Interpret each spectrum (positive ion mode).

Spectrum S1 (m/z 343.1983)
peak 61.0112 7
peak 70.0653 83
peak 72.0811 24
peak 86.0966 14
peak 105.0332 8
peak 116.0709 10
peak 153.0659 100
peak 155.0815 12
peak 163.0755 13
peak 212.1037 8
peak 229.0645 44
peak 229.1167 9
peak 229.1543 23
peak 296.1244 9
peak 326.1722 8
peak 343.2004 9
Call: Ion C15H27N4O5+, likely [M+H]+ of C15H26N4O5; structure open. This scan alone may not settle the call. It comes off at 1.2 min.
Ranked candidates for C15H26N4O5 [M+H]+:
  Asn-Ile-Pro, CCC(C)C(NC(=O)C(N)CC(N)=O)C(=O)N1CCCC1C(=O)O, p=0.10
  Asn-Leu-Pro, CC(C)CC(NC(=O)C(N)CC(N)=O)C(=O)N1CCCC1C(=O)O, p=0.05
  not listed, p=0.85
Fragment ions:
  m/z 343.2004 C15H27N4O5+ precursor
  m/z 326.1722 C15H24N3O5+ (loss of NH3)
  m/z 229.1543 C11H21N2O3+ (loss of C4H6N2O2)
  m/z 212.1037 C9H14N3O3+ (loss of C6H13NO2)
  m/z 163.0755 C10H11O2+ (loss of C5H16N4O3)
  m/z 155.0815 C7H11N2O2+ (loss of C8H16N2O3)
  m/z 153.0659 C7H9N2O2+ (loss of C8H18N2O3)
  m/z 116.0709 C5H10NO2+
  m/z 105.0332 C7H5O+
  m/z 86.0966 C5H12N+
  m/z 72.0811 C4H10N+
  m/z 70.0653 C4H8N+

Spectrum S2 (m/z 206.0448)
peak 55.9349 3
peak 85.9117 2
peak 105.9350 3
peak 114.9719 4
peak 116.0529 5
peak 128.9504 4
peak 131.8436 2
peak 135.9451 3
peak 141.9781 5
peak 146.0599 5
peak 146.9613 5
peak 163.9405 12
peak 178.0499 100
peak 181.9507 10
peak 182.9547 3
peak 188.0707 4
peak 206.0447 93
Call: Tentatively xanthurenic acid, O=C(O)c1cc(O)c2cccc(O)c2n1 (C10H7NO4, [M+H]+). Likely class: Quinolines and derivatives. It comes off at 1.3 min.
Ranked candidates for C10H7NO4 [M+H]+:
  xanthurenic acid, O=C(O)c1cc(O)c2cccc(O)c2n1, p=0.70
  not listed, p=0.30
Fragment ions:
  m/z 206.0447 C10H8NO4+ precursor
  m/z 178.0499 C9H8NO3+ (loss of CO)

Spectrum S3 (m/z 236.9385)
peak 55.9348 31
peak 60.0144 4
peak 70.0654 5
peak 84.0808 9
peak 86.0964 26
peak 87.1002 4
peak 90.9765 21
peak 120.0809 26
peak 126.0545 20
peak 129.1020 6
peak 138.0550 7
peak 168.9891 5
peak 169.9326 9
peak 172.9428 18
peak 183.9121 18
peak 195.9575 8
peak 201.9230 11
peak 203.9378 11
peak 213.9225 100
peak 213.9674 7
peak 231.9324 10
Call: Likely inorganic or metal-containing ion. It comes off at 1.3 min.

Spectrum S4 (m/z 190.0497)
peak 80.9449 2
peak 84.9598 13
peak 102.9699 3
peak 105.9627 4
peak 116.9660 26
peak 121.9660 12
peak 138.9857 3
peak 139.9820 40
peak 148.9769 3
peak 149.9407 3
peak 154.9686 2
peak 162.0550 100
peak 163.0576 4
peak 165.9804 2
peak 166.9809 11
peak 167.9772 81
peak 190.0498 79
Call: Tentatively Kynurenic acid, O=C(O)c1cc(=O)c2ccccc2[nH]1 (C10H7NO3, [M+H]+). Some main peaks are unassigned, so the spectrum may be mixed. It comes off at 1.3 min.

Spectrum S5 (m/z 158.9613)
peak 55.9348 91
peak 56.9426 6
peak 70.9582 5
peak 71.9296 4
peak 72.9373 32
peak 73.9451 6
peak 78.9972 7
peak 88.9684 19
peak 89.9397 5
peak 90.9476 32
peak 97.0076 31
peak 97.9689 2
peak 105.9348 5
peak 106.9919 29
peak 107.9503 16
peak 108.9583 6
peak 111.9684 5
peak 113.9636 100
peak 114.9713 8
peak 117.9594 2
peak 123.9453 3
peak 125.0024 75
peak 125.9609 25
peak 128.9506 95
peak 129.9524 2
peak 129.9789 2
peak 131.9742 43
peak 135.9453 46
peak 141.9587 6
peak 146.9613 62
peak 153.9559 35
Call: Likely inorganic or metal-containing ion. It comes off at 1.3 min.

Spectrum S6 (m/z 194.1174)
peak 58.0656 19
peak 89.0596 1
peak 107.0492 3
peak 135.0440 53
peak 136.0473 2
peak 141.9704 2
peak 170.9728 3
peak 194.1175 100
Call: Tentatively (4-carboxyphenyl)methyl-trimethylazanium, C[N+](C)(C)Cc1ccc(C(=O)O)cc1 (C11H16NO2, [M]+). It comes off at 1.3 min.
Ranked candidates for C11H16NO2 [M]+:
  (4-carboxyphenyl)methyl-trimethylazanium, C[N+](C)(C)Cc1ccc(C(=O)O)cc1, p=0.57
  (3-carboxyphenyl)methyl-trimethylazanium, C[N+](C)(C)Cc1cccc(C(=O)O)c1, p=0.06
  not listed, p=0.37
Fragment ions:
  m/z 194.1175 C11H16NO2+ precursor
  m/z 135.0440 C8H7O2+ (loss of C3H9N)
  m/z 107.0492 C7H7O+ (loss of C4H9NO)
  m/z 58.0656 C3H8N+ (loss of C8H8O2)

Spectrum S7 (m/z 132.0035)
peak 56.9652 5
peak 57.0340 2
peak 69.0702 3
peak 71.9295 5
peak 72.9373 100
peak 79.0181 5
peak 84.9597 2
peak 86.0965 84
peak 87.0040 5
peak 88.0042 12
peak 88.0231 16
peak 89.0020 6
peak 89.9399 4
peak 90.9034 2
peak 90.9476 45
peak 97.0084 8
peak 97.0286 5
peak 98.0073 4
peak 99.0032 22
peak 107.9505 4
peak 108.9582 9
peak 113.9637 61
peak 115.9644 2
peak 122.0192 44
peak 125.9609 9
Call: No annotation. It comes off at 1.3 min.

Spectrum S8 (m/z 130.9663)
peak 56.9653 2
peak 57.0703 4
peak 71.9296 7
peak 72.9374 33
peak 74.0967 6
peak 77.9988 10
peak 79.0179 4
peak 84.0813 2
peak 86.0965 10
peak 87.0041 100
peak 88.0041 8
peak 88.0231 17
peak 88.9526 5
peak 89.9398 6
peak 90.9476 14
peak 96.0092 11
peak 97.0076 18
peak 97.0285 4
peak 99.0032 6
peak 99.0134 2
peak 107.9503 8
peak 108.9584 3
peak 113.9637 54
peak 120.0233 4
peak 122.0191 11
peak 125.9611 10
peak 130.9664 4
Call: Probably not a sample metabolite as such: iron adduct ion, FeC2H5NO2+. It comes off at 1.3 min.

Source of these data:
Source: Mus musculus
MS platform: Q Exactive
Preparation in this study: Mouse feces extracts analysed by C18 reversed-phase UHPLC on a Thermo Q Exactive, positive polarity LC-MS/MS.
Sample: medium: high-fat diet; material: feces
Data set: SEED - Fpr1
